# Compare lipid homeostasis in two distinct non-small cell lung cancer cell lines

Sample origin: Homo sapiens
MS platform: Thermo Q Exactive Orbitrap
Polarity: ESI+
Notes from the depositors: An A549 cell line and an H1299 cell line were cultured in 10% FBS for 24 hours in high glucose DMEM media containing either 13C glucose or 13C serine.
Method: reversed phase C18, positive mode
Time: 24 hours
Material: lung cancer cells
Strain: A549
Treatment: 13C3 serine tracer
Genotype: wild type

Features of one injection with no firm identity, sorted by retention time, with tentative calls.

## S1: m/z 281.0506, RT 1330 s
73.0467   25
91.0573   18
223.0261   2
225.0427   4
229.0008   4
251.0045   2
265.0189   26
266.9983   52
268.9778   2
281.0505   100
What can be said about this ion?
Reads as siloxane background ion. Confidence 0.95.

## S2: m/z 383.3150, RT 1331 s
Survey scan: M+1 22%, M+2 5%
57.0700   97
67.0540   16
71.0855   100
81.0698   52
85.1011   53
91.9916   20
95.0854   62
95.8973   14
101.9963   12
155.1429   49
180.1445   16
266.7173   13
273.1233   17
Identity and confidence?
Tentative composition C23H43O4+.
Peak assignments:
m/z 57.0700 C4H9+
m/z 67.0540 C5H7+
m/z 71.0855 C5H11+
m/z 81.0698 C6H9+
m/z 85.1011 C6H13+
m/z 95.0854 C7H11+
m/z 155.1429 C10H19O+

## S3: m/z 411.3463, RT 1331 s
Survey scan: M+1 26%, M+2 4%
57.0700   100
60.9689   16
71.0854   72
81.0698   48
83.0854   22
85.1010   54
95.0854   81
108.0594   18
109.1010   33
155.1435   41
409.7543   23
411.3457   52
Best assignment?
Tentative composition C25H47O4+.
Peak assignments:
m/z 57.0700 C4H9+
m/z 71.0854 C5H11+
m/z 81.0698 C6H9+
m/z 83.0854 C6H11+
m/z 85.1010 C6H13+
m/z 95.0854 C7H11+
m/z 109.1010 C8H13+
m/z 155.1435 C10H19O+
m/z 411.3457 C25H47O4+ precursor

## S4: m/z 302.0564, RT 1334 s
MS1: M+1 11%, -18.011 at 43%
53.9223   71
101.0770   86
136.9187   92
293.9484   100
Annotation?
Reads as inorganic or metal-containing ion. Confidence 0.65.

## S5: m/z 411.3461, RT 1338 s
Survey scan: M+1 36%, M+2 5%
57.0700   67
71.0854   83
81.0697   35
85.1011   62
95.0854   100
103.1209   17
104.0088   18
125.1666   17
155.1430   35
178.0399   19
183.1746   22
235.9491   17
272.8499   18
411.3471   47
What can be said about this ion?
Tentative composition C25H47O4+.
Peak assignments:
m/z 57.0700 C4H9+
m/z 71.0854 C5H11+
m/z 81.0697 C6H9+
m/z 85.1011 C6H13+
m/z 95.0854 C7H11+
m/z 155.1430 C10H19O+
m/z 183.1746 C12H23O+
m/z 411.3471 C25H47O4+ precursor

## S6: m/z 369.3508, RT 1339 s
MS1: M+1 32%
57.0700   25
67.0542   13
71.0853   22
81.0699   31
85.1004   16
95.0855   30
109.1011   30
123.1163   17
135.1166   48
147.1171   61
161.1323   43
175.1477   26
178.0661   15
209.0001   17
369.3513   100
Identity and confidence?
Tentatively 5-beta-cholestan-3-beta,6-beta-diol, CC(C)CCCC(C)C1CCC2C3CC(O)C4CC(O)CCC4(C)C3CCC12C or a related isomer (C27H48O2, [M+H-2H2O]+). Likely class: Steroids and steroid derivatives. Confidence 0.67.
Peak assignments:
m/z 57.0700 C4H9+
m/z 67.0542 C5H7+
m/z 71.0853 C5H11+
m/z 81.0699 C6H9+
m/z 85.1004 C6H13+
m/z 95.0855 C7H11+
m/z 109.1011 C8H13+
m/z 123.1163 C9H15+
m/z 135.1166 C10H15+
m/z 147.1171 C11H15+
m/z 161.1323 C12H17+
m/z 175.1477 C13H19+
m/z 369.3513 C27H45+ precursor

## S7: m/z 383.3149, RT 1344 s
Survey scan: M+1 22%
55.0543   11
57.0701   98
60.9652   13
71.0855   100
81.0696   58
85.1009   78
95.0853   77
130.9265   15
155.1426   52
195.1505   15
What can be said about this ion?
Tentative composition C23H43O4+.
Peak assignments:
m/z 55.0543 C4H7+
m/z 57.0701 C4H9+
m/z 71.0855 C5H11+
m/z 81.0696 C6H9+
m/z 85.1009 C6H13+
m/z 95.0853 C7H11+
m/z 155.1426 C10H19O+

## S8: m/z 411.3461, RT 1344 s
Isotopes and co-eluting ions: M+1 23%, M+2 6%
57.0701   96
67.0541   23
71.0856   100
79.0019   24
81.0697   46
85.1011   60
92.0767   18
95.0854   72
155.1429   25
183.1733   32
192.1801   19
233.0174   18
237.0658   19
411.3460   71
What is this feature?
Tentative composition C25H47O4+.
Peak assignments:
m/z 57.0701 C4H9+
m/z 67.0541 C5H7+
m/z 71.0856 C5H11+
m/z 79.0019 CH3O4+
m/z 81.0697 C6H9+
m/z 85.1011 C6H13+
m/z 95.0854 C7H11+
m/z 155.1429 C10H19O+
m/z 183.1733 C12H23O+
m/z 411.3460 C25H47O4+ precursor

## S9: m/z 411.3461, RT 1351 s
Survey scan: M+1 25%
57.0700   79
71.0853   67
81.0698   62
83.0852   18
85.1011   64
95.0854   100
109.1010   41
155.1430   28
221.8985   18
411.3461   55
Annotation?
Tentative composition C25H47O4+.
Peak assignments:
m/z 57.0700 C4H9+
m/z 71.0853 C5H11+
m/z 81.0698 C6H9+
m/z 83.0852 C6H11+
m/z 85.1011 C6H13+
m/z 95.0854 C7H11+
m/z 109.1010 C8H13+
m/z 155.1430 C10H19O+
m/z 411.3461 C25H47O4+ precursor

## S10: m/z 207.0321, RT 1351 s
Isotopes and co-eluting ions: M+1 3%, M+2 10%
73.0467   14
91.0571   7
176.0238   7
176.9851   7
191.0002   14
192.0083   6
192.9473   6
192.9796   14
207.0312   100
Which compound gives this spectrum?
Reads as metal adduct ion. Confidence 0.51.

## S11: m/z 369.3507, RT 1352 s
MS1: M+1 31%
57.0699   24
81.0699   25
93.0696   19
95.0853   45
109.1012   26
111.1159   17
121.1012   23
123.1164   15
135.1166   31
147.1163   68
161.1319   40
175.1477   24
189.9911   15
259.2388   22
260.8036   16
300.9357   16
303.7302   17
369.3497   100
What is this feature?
Tentatively 5-beta-cholestan-3-beta,6-beta-diol, CC(C)CCCC(C)C1CCC2C3CC(O)C4CC(O)CCC4(C)C3CCC12C or a related isomer (C27H48O2, [M+H-2H2O]+). Likely class: Steroids and steroid derivatives. Confidence 0.66.
Peak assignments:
m/z 57.0699 C4H9+
m/z 81.0699 C6H9+
m/z 93.0696 C7H9+
m/z 95.0853 C7H11+
m/z 109.1012 C8H13+
m/z 111.1159 C8H15+
m/z 121.1012 C9H13+
m/z 123.1164 C9H15+
m/z 135.1166 C10H15+
m/z 147.1163 C11H15+
m/z 161.1319 C12H17+
m/z 175.1477 C13H19+
m/z 369.3497 C27H45+ precursor

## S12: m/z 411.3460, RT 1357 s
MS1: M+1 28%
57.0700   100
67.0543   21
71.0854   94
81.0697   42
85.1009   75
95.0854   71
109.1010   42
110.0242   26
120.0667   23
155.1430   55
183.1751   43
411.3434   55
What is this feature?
Candidate ion formulas, none certain: C25H47O4+ 0.88. The first would be C25H46O4 as [M+H]+. Assuming C25H47O4+: fragment formulas: 155.1430 C10H19O+, 109.1010 C8H13+, 95.0854 C7H11+, 85.1009 C6H13+, 81.0697 C6H9+, 71.0854 C5H11+, 67.0543 C5H7+, 57.0700 C4H9+.

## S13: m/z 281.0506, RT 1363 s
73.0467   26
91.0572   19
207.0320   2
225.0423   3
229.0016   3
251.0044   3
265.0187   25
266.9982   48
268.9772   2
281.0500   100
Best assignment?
Reads as siloxane background ion. Confidence 0.95.

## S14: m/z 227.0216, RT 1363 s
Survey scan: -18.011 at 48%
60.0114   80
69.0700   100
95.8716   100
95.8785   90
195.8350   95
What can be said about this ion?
Reads as inorganic or metal-containing ion. Confidence 0.65.

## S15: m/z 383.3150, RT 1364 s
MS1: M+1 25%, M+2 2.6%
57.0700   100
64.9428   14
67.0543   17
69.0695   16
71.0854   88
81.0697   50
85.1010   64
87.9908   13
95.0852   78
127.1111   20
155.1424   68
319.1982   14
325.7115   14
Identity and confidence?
Tentative composition C23H43O4+.
Peak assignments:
m/z 57.0700 C4H9+
m/z 67.0543 C5H7+
m/z 69.0695 C5H9+
m/z 71.0854 C5H11+
m/z 81.0697 C6H9+
m/z 85.1010 C6H13+
m/z 95.0852 C7H11+
m/z 127.1111 C8H15O+
m/z 155.1424 C10H19O+

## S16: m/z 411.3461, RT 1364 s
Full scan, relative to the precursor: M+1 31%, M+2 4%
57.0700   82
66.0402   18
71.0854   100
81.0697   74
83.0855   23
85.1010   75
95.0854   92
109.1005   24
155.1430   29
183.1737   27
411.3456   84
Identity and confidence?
Tentative composition C25H47O4+.
Peak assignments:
m/z 57.0700 C4H9+
m/z 71.0854 C5H11+
m/z 81.0697 C6H9+
m/z 83.0855 C6H11+
m/z 85.1010 C6H13+
m/z 95.0854 C7H11+
m/z 109.1005 C8H13+
m/z 155.1430 C10H19O+
m/z 183.1737 C12H23O+
m/z 411.3456 C25H47O4+ precursor

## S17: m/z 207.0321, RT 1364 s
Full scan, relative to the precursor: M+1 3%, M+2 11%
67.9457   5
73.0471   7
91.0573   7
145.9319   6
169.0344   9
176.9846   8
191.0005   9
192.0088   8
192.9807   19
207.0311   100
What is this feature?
Reads as metal adduct ion. Confidence 0.51.

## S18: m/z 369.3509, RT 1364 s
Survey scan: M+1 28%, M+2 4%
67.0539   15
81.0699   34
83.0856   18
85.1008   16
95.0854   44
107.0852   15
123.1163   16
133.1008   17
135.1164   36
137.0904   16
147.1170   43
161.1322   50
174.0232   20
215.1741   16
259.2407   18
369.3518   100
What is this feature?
Tentatively 5-beta-cholestan-3-beta,6-beta-diol, CC(C)CCCC(C)C1CCC2C3CC(O)C4CC(O)CCC4(C)C3CCC12C or a related isomer (C27H48O2, [M+H-2H2O]+). Likely class: Steroids and steroid derivatives. Confidence 0.65.
Peak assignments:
m/z 67.0539 C5H7+
m/z 81.0699 C6H9+
m/z 83.0856 C6H11+
m/z 85.1008 C6H13+
m/z 95.0854 C7H11+
m/z 107.0852 C8H11+
m/z 123.1163 C9H15+
m/z 133.1008 C10H13+
m/z 135.1164 C10H15+
m/z 147.1170 C11H15+
m/z 161.1322 C12H17+
m/z 259.2407 C19H31+
m/z 369.3518 C27H45+ precursor

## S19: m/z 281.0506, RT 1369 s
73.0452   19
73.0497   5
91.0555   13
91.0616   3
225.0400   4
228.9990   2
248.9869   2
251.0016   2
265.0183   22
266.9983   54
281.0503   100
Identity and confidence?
Reads as siloxane background ion. Confidence 0.95.

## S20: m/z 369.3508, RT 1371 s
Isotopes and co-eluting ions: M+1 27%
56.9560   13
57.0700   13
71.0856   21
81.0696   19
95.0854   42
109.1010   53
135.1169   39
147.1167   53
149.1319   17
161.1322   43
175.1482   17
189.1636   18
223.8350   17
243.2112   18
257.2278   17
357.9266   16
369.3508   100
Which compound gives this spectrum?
Tentatively 5-beta-cholestan-3-beta,6-beta-diol, CC(C)CCCC(C)C1CCC2C3CC(O)C4CC(O)CCC4(C)C3CCC12C or a related isomer (C27H48O2, [M+H-2H2O]+). Likely class: Steroids and steroid derivatives. Confidence 0.66.
Peak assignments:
m/z 57.0700 C4H9+
m/z 71.0856 C5H11+
m/z 81.0696 C6H9+
m/z 95.0854 C7H11+
m/z 109.1010 C8H13+
m/z 135.1169 C10H15+
m/z 147.1167 C11H15+
m/z 149.1319 C11H17+
m/z 161.1322 C12H17+
m/z 175.1482 C13H19+
m/z 189.1636 C14H21+
m/z 243.2112 C18H27+
m/z 369.3508 C27H45+ precursor

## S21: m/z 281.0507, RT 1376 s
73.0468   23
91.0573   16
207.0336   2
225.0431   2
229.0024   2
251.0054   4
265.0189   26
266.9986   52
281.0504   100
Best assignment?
Reads as siloxane background ion. Confidence 0.95.

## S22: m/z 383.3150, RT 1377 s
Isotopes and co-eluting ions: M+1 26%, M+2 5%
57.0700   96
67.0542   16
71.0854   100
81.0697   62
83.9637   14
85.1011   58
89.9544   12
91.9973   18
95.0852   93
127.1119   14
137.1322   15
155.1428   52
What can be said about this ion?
Tentative composition C23H43O4+.
Peak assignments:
m/z 57.0700 C4H9+
m/z 67.0542 C5H7+
m/z 71.0854 C5H11+
m/z 81.0697 C6H9+
m/z 85.1011 C6H13+
m/z 95.0852 C7H11+
m/z 127.1119 C8H15O+
m/z 137.1322 C10H17+
m/z 155.1428 C10H19O+

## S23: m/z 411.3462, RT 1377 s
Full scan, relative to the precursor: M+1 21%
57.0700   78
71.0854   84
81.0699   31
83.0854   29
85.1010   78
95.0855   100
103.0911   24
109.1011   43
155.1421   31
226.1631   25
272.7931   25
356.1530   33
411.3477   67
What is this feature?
Tentative composition C25H47O4+.
Peak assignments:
m/z 57.0700 C4H9+
m/z 71.0854 C5H11+
m/z 81.0699 C6H9+
m/z 83.0854 C6H11+
m/z 85.1010 C6H13+
m/z 95.0855 C7H11+
m/z 109.1011 C8H13+
m/z 155.1421 C10H19O+
m/z 411.3477 C25H47O4+ precursor

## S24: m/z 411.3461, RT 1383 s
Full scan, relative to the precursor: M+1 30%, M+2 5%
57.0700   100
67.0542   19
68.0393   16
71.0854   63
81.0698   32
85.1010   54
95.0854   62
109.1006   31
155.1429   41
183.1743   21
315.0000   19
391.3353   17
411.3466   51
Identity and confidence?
Tentative composition C25H47O4+.
Peak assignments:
m/z 57.0700 C4H9+
m/z 67.0542 C5H7+
m/z 71.0854 C5H11+
m/z 81.0698 C6H9+
m/z 85.1010 C6H13+
m/z 95.0854 C7H11+
m/z 109.1006 C8H13+
m/z 155.1429 C10H19O+
m/z 183.1743 C12H23O+
m/z 411.3466 C25H47O4+ precursor

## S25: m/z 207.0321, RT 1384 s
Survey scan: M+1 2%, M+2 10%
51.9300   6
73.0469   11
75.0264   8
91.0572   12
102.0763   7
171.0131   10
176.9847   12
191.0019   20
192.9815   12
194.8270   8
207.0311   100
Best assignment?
Reads as metal adduct ion. Confidence 0.51.
